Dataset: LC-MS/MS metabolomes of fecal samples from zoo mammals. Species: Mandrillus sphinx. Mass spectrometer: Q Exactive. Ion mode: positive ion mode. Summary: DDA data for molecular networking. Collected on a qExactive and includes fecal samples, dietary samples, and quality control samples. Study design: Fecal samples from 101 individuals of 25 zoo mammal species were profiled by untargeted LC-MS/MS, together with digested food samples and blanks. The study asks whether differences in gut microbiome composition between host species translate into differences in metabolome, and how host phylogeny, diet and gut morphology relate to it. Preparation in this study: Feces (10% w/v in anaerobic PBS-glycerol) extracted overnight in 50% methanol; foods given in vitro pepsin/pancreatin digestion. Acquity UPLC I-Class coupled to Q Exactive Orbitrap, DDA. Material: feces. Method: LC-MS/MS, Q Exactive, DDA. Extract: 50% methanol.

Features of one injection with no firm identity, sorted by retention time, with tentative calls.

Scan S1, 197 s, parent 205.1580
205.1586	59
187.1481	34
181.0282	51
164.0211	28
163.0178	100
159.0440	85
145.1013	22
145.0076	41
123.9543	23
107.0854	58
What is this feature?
Composition C14H21O+; not identified further. Some main peaks are unassigned, so the spectrum may be mixed.

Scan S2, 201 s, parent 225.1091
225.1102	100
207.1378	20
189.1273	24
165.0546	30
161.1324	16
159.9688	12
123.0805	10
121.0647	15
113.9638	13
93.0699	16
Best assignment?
Composition C10H18NaO4+; not identified further. This ion alone may not settle the call.

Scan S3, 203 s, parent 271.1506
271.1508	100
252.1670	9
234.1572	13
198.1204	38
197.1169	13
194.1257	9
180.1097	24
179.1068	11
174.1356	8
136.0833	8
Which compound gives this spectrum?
Formula: undetermined. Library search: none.

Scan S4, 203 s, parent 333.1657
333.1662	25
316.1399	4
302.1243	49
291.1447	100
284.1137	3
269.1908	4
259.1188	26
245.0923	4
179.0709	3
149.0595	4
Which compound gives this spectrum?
Ion formula probably C17H26NaO5+. This ion alone may not settle the call. Some main peaks are unassigned, so the spectrum may be mixed.

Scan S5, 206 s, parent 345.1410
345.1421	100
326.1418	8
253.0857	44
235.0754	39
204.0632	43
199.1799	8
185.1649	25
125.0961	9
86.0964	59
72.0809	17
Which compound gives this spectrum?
Low-mass fragments fit 125.0961 C8H13O+, 86.0964 C5H12N+, 72.0809 C4H10N+. Formula: undetermined. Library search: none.

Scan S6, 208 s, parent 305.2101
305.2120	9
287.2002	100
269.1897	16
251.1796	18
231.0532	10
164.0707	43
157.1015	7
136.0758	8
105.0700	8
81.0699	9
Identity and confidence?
Ion C19H29O3+, likely [M+H]+ of C19H28O3; structure open. Estimated probability 0.82.
Peaks:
81.0699: C6H9+
105.0700: C8H9+
157.1015: C12H13+ (loss of C7H16O3)
251.1796: C19H23+ (loss of 3 H2O)
269.1897: C19H25O+ (loss of 2 H2O)
287.2002: C19H27O2+ (loss of H2O)
305.2120: C19H29O3+ precursor
Ranked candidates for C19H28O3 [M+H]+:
CC12CC(O)C(O)CC1=CC=C1C2CCC2(C)C(O)CCC12 18%
7a hydroxy dhea, CC12CCC3C(C(O)C=C4CC(O)CCC43C)C1CCC2=O 14%
CC12CCC3C(=CC=C4CC(O)CC(O)C43C)C1CCC2O 10%
CC12CCC3C(CC(=O)C4=CC(O)CCC43C)C1CC(O)C2 3%
other 55%

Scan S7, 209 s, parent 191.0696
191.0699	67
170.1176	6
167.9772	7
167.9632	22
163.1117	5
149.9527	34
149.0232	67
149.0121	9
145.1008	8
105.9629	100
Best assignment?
Ion formula probably C11H11O3+. Possibly formed in the source. Some main peaks are unassigned, so the spectrum may be mixed.

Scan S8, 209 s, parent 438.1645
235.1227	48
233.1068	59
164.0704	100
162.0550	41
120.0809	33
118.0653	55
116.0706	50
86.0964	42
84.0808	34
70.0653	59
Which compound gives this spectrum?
Candidate ion formulas, none certain: C23H24N3O6+ (96% of fragment height). Top candidate: [M+H]+ of C23H23N3O6. Under C23H24N3O6+: main product ions: 235.1227 C16H15N2+, 233.1068 C16H13N2+, 164.0704 C9H10NO2+, 162.0550 C9H8NO2+, 120.0809 C8H10N+, 118.0653 C8H8N+, 116.0706 C5H10NO2+, 86.0964 C5H12N+, 84.0808 C5H10N+, 70.0653 C4H8N+. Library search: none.

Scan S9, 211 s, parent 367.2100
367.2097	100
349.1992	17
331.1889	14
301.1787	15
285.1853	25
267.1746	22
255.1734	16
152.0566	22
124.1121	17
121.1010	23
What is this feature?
Low-mass fragments fit 124.1121 C8H14N+, 121.1010 C9H13+. Formula: undetermined. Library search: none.

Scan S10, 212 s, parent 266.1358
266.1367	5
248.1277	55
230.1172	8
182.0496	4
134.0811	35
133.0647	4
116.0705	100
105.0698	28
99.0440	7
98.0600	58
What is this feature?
Low-mass fragments fit 134.0811 C5H12NO3+, 116.0705 C5H10NO2+, 99.0440 C5H7O2+, 98.0600 C5H8NO+. Formula: undetermined. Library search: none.

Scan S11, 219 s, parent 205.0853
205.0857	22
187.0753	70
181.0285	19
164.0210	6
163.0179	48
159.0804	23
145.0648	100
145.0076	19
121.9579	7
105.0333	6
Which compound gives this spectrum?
Ion formula probably C12H13O3+. A better scan would help confirm this. Estimated probability 0.82.
Peaks:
105.0333: C7H5O+ (loss of C5H8O2)
145.0648: C10H9O+ (loss of C2H4O2)
159.0804: C11H11O+ (loss of CH2O2)
187.0753: C12H11O2+ (loss of H2O)
205.0857: C12H13O3+ precursor

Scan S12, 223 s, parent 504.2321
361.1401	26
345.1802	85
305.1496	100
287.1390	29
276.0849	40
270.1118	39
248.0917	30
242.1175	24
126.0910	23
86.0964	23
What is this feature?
Ion formula probably C25H34N3O8+. Estimated probability 0.80.
Peaks:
86.0964: C5H12N+
126.0910: C7H12NO+
242.1175: C15H16NO2+
248.0917: C13H14NO4+
270.1118: C16H16NO3+
276.0849: C11H16O8+•
287.1390: C16H19N2O3+
305.1496: C16H21N2O4+ (loss of C9H13NO4)
345.1802: C19H25N2O4+ (loss of C6H9NO4)
361.1401: C18H21N2O6+ (loss of C7H13NO2)

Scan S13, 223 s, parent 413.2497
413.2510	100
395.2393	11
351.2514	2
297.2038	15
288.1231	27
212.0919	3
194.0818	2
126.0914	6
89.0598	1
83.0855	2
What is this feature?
Low-mass fragments fit 126.0914 C7H12NO+, 89.0598 C4H9O2+, 83.0855 C6H11+. Formula: undetermined. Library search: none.

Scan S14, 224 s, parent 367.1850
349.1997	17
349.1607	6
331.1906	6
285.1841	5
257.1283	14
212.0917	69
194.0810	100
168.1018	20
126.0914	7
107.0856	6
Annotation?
Ion formula probably C18H27N2O6+. Estimated probability 0.51.
Peaks:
107.0856: C8H11+
126.0914: C7H12NO+
168.1018: C9H14NO2+ (loss of C9H13NO4)
194.0810: C10H12NO3+ (loss of C8H15NO3)
212.0917: C10H14NO4+ (loss of C8H13NO2)
257.1283: C15H17N2O2+ (loss of C3H10O4)

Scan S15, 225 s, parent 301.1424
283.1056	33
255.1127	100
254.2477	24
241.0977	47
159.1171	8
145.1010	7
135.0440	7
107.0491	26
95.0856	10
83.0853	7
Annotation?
Ion formula probably C18H21O4+. A better scan would help confirm this. Some main peaks are unassigned, so the spectrum may be mixed.

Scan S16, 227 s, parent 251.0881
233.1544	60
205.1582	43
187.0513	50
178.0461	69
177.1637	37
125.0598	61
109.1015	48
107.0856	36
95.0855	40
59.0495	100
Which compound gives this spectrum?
Low-mass fragments fit 125.0598 C7H9O2+, 109.1015 C8H13+, 107.0856 C8H11+, 95.0855 C7H11+, 59.0495 C3H7O+. Formula: undetermined. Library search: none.

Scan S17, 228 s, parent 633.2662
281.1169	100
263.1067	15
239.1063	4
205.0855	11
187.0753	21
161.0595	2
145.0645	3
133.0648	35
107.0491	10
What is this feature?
Candidate ion formulas, none certain: C36H41O10+ (100% of fragment height). Top candidate: [M+H]+ of C36H40O10. Under C36H41O10+: main product ions: 281.1169 C18H17O3+, 263.1067 C18H15O2+, 205.0855 C12H13O3+, 187.0753 C12H11O2+, 133.0648 C9H9O+, 107.0491 C7H7O+. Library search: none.

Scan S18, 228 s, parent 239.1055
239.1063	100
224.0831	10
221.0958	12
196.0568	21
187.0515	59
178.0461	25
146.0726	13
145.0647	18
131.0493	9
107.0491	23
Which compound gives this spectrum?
Composition C16H15O2+; not identified further.

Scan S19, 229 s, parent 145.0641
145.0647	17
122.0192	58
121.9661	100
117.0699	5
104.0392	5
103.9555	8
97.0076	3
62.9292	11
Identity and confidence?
Composition C10H9O+; not identified further. A better scan would help confirm this. Some main peaks are unassigned, so the spectrum may be mixed.

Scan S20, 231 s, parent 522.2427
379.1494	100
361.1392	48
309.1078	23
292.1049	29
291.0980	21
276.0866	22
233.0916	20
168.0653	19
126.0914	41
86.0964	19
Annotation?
Low-mass fragments fit 168.0653 C8H10NO3+, 126.0914 C7H12NO+, 86.0964 C5H12N+. Candidate ion formulas, none certain: C25H36N3O9+ (100% of fragment height). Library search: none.

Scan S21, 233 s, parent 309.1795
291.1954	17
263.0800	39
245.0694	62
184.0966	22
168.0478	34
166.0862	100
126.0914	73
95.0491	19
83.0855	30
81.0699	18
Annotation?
Ion formula probably C16H25N2O4+. This spectrum alone may not be enough to confirm it. Estimated probability 0.58.
Peaks:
81.0699: C6H9+
83.0855: C6H11+
95.0491: C6H7O+
126.0914: C7H12NO+ (loss of C9H13NO3)
166.0862: C9H12NO2+ (loss of C7H13NO2)
184.0966: C9H14NO3+ (loss of C7H11NO)

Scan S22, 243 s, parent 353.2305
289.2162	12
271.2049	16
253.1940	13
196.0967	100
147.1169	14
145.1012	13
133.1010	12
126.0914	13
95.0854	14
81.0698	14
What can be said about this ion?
Ion C20H33O5+, likely [M+H]+ of C20H32O5; structure open.

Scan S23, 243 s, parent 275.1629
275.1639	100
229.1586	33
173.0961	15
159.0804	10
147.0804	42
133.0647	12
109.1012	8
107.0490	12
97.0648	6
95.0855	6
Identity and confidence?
Tentatively Podocarpic acid, CC1(C(=O)O)CCCC2(C)c3cc(O)ccc3CCC12 (C17H22O3, [M+H]+). Class: Prenol lipids. Estimated probability 0.61.
Peaks:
95.0855: C7H11+ (loss of C10H12O3)
97.0648: C6H9O+ (loss of C11H14O2)
107.0490: C7H7O+ (loss of C10H16O2)
109.1012: C8H13+ (loss of C9H10O3)
133.0647: C9H9O+ (loss of C8H14O2)
147.0804: C10H11O+ (loss of C7H12O2)
159.0804: C11H11O+ (loss of C6H12O2)
173.0961: C12H13O+ (loss of C5H10O2)
229.1586: C16H21O+ (loss of CH2O2)
275.1639: C17H23O3+ precursor
Ranked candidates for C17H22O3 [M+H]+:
Podocarpic acid, CC1(C(=O)O)CCCC2(C)c3cc(O)ccc3CCC12 61%
13-Hydroxy-8,11,13-podocarpatrien-18-oic acid, CC1(C(=O)O)CCCC2(C)c3ccc(O)cc3CCC12 9%
CC12CCC(=O)C=C1CCC1C2=CCCC1(C)C(=O)O 7%
other 23%

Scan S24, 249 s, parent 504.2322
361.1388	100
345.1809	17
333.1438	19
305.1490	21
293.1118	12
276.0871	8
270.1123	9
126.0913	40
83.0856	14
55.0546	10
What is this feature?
Low-mass fragments fit 126.0913 C7H12NO+, 83.0856 C6H11+, 55.0546 C4H7+. Candidate ion formulas, none certain: C25H34N3O8+ (90% of fragment height). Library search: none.

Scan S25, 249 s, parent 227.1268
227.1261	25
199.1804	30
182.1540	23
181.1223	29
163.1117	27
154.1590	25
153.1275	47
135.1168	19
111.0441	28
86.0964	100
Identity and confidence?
Mass differences fit CH2O2 to 181.1223, CH2O2 + H2O to 163.1117, C2H2O3 to 153.1275. Low-mass fragments fit 163.1117 C11H15O+, 153.1275 C10H17O+, 135.1168 C10H15+, 111.0441 C6H7O2+, 86.0964 C5H12N+. Formula: undetermined. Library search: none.

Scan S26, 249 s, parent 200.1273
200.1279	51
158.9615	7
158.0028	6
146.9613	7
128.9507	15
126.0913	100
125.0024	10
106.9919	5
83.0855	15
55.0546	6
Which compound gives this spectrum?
Ion C10H18NO3+, likely [M+H]+ of C10H17NO3; structure open. Estimated probability 0.84.
Peaks:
55.0546: C4H7+ (loss of C6H11NO3)
83.0855: C6H11+ (loss of C4H7NO3)
126.0913: C7H12NO+ (loss of C3H6O2)
200.1279: C10H18NO3+ precursor

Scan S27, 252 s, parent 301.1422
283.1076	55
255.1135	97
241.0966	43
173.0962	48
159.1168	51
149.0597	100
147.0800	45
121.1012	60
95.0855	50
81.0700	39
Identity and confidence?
Ion formula probably C18H21O4+. Estimated probability 0.81.
Peaks:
81.0700: C6H9+
95.0855: C7H11+
121.1012: C9H13+ (loss of C9H8O4)
147.0800: C10H11O+ (loss of C8H10O3)
149.0597: C9H9O2+ (loss of C9H12O2)
159.1168: C12H15+ (loss of C6H6O4)
173.0962: C12H13O+ (loss of C6H8O3)

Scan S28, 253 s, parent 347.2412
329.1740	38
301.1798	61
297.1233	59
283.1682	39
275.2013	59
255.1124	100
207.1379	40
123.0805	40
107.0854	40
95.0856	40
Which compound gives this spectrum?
Ion formula probably C18H35O6+. Estimated probability 0.55.
Peaks:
95.0856: C7H11+
107.0854: C8H11+
123.0805: C8H11O+
275.2013: C18H27O2+ (loss of H8O4)
Ranked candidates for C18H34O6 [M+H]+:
Phloionic acid, O=C(O)CCCCCCCC(O)C(O)CCCCCCCC(=O)O 37%
other 63%

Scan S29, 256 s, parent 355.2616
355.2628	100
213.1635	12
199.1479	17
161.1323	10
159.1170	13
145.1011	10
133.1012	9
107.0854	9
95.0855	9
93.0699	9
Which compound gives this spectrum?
Low-mass fragments fit 161.1323 C12H17+, 159.1170 C12H15+, 145.1011 C11H13+, 133.1012 C10H13+, 107.0854 C8H11+, 95.0855 C7H11+, 93.0699 C7H9+. Formula: undetermined. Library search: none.

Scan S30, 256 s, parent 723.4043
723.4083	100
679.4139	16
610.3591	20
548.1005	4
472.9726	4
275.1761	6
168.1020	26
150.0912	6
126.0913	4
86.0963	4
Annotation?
Low-mass fragments fit 150.0912 C9H12NO+, 126.0913 C7H12NO+, 86.0963 C5H12N+. Candidate ion formulas, none certain: C37H59N2O12+ (72% of fragment height). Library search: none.
